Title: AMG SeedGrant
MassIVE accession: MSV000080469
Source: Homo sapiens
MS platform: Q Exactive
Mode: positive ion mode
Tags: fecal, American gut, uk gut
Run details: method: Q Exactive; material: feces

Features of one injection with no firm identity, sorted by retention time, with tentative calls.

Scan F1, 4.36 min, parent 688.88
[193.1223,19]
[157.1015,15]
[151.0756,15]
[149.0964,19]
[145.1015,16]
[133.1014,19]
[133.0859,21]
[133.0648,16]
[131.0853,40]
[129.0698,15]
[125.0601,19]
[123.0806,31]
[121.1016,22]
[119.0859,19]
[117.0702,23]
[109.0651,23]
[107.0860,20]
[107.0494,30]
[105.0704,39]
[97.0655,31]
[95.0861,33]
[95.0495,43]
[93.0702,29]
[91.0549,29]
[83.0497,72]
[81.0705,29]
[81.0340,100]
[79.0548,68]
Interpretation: Low-mass fragments fit 157.1015 C12H13+, 149.0964 C10H13O+, 145.1015 C11H13+, 131.0853 C10H11+, 129.0698 C10H9+, 125.0601 C7H9O2+, 123.0806 C8H11O+, 121.1016 C9H13+, 119.0859 C9H11+, 117.0702 C9H9+, 109.0651 C7H9O+, 107.0860 C8H11+, 107.0494 C7H7O+, 105.0704 C8H9+, 97.0655 C6H9O+, 95.0861 C7H11+, 95.0495 C6H7O+, 93.0702 C7H9+, 91.0549 C7H7+, 83.0497 C5H7O+, 81.0705 C6H9+, 81.0340 C5H5O+, 79.0548 C6H7+. Possible markers: 91.0549 (benzyl or tropylium). Formula: undetermined. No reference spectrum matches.

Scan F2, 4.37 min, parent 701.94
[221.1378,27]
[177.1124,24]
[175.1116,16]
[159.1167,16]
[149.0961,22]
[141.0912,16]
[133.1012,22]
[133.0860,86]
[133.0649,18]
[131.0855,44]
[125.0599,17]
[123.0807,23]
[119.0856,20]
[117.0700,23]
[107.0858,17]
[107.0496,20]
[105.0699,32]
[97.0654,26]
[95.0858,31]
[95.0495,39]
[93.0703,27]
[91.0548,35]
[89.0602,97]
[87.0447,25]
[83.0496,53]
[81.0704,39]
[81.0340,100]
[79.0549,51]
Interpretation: Low-mass fragments fit 159.1167 C12H15+, 141.0912 C8H13O2+, 131.0855 C10H11+, 125.0599 C7H9O2+, 123.0807 C8H11O+, 119.0856 C9H11+, 117.0700 C9H9+, 107.0858 C8H11+, 107.0496 C7H7O+, 105.0699 C8H9+, 97.0654 C6H9O+, 95.0858 C7H11+, 95.0495 C6H7O+, 93.0703 C7H9+, 91.0548 C7H7+, 89.0602 C4H9O2+, 87.0447 C4H7O2+, 83.0496 C5H7O+, 81.0704 C6H9+, 81.0340 C5H5O+, 79.0549 C6H7+. Possible markers: 91.0548 (benzyl or tropylium), 89.0602 (polyethylene glycol unit). Formula: undetermined. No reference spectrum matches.

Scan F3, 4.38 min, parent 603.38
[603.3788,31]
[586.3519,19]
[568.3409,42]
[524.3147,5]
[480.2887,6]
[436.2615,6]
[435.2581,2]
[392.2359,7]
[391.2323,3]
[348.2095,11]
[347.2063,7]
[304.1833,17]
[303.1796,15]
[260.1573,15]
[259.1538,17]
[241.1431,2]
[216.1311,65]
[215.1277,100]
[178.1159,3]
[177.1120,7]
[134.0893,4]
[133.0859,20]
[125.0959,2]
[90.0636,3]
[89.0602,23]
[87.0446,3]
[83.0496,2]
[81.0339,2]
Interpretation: Ion C27H56NO13+, likely [M+NH4]+ of C27H52O13; structure open. What was isolated is the M+1 isotope of that ion.

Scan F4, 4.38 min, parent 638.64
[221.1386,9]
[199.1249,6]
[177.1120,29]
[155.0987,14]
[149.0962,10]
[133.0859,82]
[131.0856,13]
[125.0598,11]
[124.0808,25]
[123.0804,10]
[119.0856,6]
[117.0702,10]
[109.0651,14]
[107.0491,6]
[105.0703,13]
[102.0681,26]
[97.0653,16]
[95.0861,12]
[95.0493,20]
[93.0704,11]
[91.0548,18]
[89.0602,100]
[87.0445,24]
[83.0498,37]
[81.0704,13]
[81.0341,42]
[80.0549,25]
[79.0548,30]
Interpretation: Low-mass fragments fit 149.0962 C10H13O+, 131.0856 C10H11+, 125.0598 C7H9O2+, 119.0856 C9H11+, 117.0702 C9H9+, 109.0651 C7H9O+, 107.0491 C7H7O+, 105.0703 C8H9+, 97.0653 C6H9O+, 95.0861 C7H11+, 95.0493 C6H7O+, 93.0704 C7H9+, 91.0548 C7H7+, 89.0602 C4H9O2+, 87.0445 C4H7O2+, 83.0498 C5H7O+, 81.0704 C6H9+, 81.0341 C5H5O+, 79.0548 C6H7+. Possible markers: 91.0548 (benzyl or tropylium), 89.0602 (polyethylene glycol unit). Formula: undetermined. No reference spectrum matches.

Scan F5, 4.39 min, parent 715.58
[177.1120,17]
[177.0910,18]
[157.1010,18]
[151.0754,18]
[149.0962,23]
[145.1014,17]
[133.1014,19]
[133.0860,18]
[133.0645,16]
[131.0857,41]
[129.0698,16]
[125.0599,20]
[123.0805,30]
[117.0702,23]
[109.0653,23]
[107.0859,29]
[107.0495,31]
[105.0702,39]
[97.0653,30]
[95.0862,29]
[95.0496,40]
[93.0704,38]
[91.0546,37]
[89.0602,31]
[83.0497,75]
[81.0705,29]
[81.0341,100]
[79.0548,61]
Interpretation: Low-mass fragments fit 157.1010 C12H13+, 149.0962 C10H13O+, 145.1014 C11H13+, 131.0857 C10H11+, 129.0698 C10H9+, 125.0599 C7H9O2+, 123.0805 C8H11O+, 117.0702 C9H9+, 109.0653 C7H9O+, 107.0859 C8H11+, 107.0495 C7H7O+, 105.0702 C8H9+, 97.0653 C6H9O+, 95.0862 C7H11+, 95.0496 C6H7O+, 93.0704 C7H9+, 91.0546 C7H7+, 89.0602 C4H9O2+, 83.0497 C5H7O+, 81.0705 C6H9+, 81.0341 C5H5O+, 79.0548 C6H7+. Possible markers: 91.0546 (benzyl or tropylium), 89.0602 (polyethylene glycol unit). Formula: undetermined. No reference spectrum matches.

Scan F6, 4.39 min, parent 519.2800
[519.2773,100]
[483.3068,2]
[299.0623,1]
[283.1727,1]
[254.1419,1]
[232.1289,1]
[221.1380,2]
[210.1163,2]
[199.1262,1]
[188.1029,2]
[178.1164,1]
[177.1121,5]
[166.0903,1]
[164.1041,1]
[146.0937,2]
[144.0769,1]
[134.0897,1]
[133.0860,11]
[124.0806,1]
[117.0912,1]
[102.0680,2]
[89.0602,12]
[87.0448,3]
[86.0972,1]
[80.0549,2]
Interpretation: Low-mass fragments fit 144.0769 C5H10N3O2+, 89.0602 C4H9O2+, 87.0448 C4H7O2+. Possible markers: 89.0602 (polyethylene glycol unit). Formula: undetermined. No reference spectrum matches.

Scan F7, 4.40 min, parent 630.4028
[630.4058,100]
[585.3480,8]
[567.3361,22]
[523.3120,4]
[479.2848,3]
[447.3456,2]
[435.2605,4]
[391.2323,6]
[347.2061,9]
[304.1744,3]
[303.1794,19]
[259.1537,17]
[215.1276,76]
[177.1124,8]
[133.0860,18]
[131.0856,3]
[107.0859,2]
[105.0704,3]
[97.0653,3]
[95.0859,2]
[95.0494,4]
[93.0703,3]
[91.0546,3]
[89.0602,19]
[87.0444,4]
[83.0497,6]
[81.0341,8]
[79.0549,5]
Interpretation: Low-mass fragments fit 89.0602 C4H9O2+, 87.0444 C4H7O2+, 83.0497 C5H7O+, 81.0341 C5H5O+, 79.0549 C6H7+. Possible markers: 89.0602 (polyethylene glycol unit). Formula: undetermined. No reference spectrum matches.

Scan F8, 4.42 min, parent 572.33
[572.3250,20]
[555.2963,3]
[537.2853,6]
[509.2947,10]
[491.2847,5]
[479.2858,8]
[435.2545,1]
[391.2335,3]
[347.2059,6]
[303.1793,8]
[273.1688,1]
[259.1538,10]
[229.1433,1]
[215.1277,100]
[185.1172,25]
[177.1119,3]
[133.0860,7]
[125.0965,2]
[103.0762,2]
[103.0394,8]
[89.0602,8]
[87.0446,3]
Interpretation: Low-mass fragments fit 103.0394 C4H7O3+, 89.0602 C4H9O2+. Formula: undetermined. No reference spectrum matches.

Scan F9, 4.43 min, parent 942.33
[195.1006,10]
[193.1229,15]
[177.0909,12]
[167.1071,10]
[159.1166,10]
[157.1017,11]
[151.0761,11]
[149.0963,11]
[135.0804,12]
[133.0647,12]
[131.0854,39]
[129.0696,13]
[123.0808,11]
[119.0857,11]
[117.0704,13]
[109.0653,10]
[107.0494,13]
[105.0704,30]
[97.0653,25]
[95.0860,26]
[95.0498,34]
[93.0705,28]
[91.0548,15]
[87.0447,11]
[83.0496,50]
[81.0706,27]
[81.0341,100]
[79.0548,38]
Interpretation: Low-mass fragments fit 159.1166 C12H15+, 157.1017 C12H13+, 151.0761 C9H11O2+, 149.0963 C10H13O+, 131.0854 C10H11+, 129.0696 C10H9+, 123.0808 C8H11O+, 119.0857 C9H11+, 117.0704 C9H9+, 109.0653 C7H9O+, 107.0494 C7H7O+, 105.0704 C8H9+, 97.0653 C6H9O+, 95.0860 C7H11+, 95.0498 C6H7O+, 93.0705 C7H9+, 91.0548 C7H7+, 87.0447 C4H7O2+, 83.0496 C5H7O+, 81.0706 C6H9+, 81.0341 C5H5O+, 79.0548 C6H7+. Formula: undetermined. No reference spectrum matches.

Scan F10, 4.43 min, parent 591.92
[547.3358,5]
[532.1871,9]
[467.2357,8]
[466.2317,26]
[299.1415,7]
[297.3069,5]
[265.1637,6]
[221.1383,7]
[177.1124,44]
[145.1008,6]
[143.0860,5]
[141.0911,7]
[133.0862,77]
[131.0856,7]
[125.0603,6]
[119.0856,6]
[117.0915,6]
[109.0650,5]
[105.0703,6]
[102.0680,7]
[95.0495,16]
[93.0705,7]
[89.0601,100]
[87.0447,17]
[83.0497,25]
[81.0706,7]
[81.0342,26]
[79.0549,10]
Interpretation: Low-mass fragments fit 145.1008 C11H13+, 143.0860 C11H11+, 141.0911 C8H13O2+, 131.0856 C10H11+, 125.0603 C7H9O2+, 119.0856 C9H11+, 117.0915 C6H13O2+, 109.0650 C7H9O+, 105.0703 C8H9+, 95.0495 C6H7O+, 93.0705 C7H9+, 89.0601 C4H9O2+, 87.0447 C4H7O2+, 83.0497 C5H7O+, 81.0706 C6H9+, 81.0342 C5H5O+, 79.0549 C6H7+. Possible markers: 89.0601 (polyethylene glycol unit). Formula: undetermined. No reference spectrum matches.

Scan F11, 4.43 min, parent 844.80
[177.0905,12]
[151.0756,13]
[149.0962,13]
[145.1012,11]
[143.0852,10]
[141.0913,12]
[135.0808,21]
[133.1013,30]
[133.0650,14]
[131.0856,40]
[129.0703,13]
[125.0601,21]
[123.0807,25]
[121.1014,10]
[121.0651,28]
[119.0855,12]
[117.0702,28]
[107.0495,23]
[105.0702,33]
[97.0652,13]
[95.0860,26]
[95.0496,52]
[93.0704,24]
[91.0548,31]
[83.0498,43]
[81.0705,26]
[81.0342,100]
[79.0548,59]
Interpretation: Low-mass fragments fit 149.0962 C10H13O+, 145.1012 C11H13+, 143.0852 C11H11+, 141.0913 C8H13O2+, 135.0808 C9H11O+, 131.0856 C10H11+, 129.0703 C10H9+, 125.0601 C7H9O2+, 123.0807 C8H11O+, 121.1014 C9H13+, 121.0651 C8H9O+, 119.0855 C9H11+, 117.0702 C9H9+, 107.0495 C7H7O+, 105.0702 C8H9+, 97.0652 C6H9O+, 95.0860 C7H11+, 95.0496 C6H7O+, 93.0704 C7H9+, 91.0548 C7H7+, 83.0498 C5H7O+, 81.0705 C6H9+, 81.0342 C5H5O+, 79.0548 C6H7+. Possible markers: 91.0548 (benzyl or tropylium). Formula: undetermined. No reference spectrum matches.

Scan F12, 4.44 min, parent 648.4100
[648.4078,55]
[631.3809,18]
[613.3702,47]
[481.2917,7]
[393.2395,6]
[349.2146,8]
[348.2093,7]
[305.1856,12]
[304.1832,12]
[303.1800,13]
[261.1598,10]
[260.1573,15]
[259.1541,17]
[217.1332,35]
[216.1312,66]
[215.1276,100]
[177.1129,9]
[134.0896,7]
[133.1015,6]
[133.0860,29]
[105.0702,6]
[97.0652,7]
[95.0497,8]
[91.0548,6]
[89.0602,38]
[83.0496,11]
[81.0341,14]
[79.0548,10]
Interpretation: Low-mass fragments fit 105.0702 C8H9+, 97.0652 C6H9O+, 95.0497 C6H7O+, 91.0548 C7H7+, 89.0602 C4H9O2+, 83.0496 C5H7O+, 81.0341 C5H5O+, 79.0548 C6H7+. Possible markers: 89.0602 (polyethylene glycol unit). Formula: undetermined. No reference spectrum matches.

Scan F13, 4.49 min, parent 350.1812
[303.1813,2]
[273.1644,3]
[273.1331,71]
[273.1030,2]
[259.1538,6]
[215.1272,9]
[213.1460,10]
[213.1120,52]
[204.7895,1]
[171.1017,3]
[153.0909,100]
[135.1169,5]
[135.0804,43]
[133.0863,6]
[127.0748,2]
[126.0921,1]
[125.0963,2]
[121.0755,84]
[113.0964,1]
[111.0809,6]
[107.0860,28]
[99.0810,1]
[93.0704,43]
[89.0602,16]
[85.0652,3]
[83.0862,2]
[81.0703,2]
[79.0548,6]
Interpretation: Low-mass fragments fit 121.0755 C7H9N2+, 111.0809 C7H11O+, 107.0860 C8H11+, 93.0704 C7H9+, 89.0602 C4H9O2+, 79.0548 C6H7+. Possible markers: 89.0602 (polyethylene glycol unit). Formula: undetermined. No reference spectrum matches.

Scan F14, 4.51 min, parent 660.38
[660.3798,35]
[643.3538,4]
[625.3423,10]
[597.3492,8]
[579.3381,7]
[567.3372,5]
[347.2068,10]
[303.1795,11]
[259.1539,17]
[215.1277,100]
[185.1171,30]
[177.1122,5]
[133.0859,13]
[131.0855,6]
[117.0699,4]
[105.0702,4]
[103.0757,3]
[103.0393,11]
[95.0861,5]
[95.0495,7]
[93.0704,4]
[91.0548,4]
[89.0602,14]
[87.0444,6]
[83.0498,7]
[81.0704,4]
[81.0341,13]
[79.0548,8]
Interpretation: Low-mass fragments fit 131.0855 C10H11+, 103.0393 C4H7O3+, 95.0495 C6H7O+, 89.0602 C4H9O2+, 87.0444 C4H7O2+, 83.0498 C5H7O+, 81.0341 C5H5O+, 79.0548 C6H7+. Formula: undetermined. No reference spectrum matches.

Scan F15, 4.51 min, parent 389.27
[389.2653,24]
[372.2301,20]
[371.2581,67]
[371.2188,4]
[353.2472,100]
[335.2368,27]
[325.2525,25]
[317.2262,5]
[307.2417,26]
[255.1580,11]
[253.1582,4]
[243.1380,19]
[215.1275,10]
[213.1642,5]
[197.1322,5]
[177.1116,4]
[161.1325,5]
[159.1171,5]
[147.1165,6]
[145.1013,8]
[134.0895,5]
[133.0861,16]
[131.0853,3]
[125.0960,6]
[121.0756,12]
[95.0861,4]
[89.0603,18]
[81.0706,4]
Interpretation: Low-mass fragments fit 159.1171 C12H15+, 147.1165 C11H15+, 145.1013 C11H13+, 121.0756 C7H9N2+, 89.0603 C4H9O2+. Possible markers: 89.0603 (polyethylene glycol unit). Formula: undetermined. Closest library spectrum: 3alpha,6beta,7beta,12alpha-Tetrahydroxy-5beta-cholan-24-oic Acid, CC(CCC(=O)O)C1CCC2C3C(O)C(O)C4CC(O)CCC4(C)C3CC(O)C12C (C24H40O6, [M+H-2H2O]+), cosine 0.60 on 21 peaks; too weak to name it.

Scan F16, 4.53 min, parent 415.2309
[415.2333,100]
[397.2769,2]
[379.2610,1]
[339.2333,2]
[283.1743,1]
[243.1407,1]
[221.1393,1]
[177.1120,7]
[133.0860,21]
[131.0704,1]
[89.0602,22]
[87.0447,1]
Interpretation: Low-mass fragments fit 89.0602 C4H9O2+. Possible markers: 89.0602 (polyethylene glycol unit). Formula: undetermined. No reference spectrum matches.

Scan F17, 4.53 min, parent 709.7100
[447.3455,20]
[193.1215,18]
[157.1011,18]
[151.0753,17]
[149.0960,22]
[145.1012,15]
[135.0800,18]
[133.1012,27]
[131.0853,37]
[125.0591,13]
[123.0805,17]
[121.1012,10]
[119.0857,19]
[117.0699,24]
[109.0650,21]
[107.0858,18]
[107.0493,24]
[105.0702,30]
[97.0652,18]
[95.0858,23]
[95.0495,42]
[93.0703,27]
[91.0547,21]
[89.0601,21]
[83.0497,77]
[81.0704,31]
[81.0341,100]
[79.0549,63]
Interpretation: Low-mass fragments fit 157.1011 C12H13+, 145.1012 C11H13+, 131.0853 C10H11+, 123.0805 C8H11O+, 121.1012 C9H13+, 119.0857 C9H11+, 117.0699 C9H9+, 109.0650 C7H9O+, 107.0858 C8H11+, 107.0493 C7H7O+, 105.0702 C8H9+, 97.0652 C6H9O+, 95.0858 C7H11+, 95.0495 C6H7O+, 93.0703 C7H9+, 91.0547 C7H7+, 89.0601 C4H9O2+, 83.0497 C5H7O+, 81.0704 C6H9+, 81.0341 C5H5O+, 79.0549 C6H7+. Possible markers: 91.0547 (benzyl or tropylium), 89.0601 (polyethylene glycol unit). Formula: undetermined. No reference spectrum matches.

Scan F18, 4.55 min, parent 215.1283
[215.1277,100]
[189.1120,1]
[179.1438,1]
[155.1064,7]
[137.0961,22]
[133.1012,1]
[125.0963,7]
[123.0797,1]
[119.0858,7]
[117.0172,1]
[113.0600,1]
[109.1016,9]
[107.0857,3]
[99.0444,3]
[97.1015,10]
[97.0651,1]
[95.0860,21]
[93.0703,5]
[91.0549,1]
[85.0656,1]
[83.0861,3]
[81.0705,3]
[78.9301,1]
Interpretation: Low-mass fragments fit 125.0963 C8H13O+, 109.1016 C8H13+, 107.0857 C8H11+, 99.0444 C5H7O2+, 97.1015 C7H13+, 95.0860 C7H11+, 93.0703 C7H9+, 83.0861 C6H11+, 81.0705 C6H9+. Formula: undetermined. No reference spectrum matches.

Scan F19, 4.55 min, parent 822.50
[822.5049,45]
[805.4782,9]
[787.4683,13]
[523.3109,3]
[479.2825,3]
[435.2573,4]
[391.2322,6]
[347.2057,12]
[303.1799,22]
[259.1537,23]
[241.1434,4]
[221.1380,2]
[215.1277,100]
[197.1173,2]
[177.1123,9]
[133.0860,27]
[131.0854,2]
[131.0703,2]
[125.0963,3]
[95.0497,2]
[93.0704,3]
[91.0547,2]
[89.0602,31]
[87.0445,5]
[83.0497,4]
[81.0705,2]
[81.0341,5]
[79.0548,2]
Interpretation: Low-mass fragments fit 89.0602 C4H9O2+, 81.0341 C5H5O+. Possible markers: 89.0602 (polyethylene glycol unit). Formula: undetermined. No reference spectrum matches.
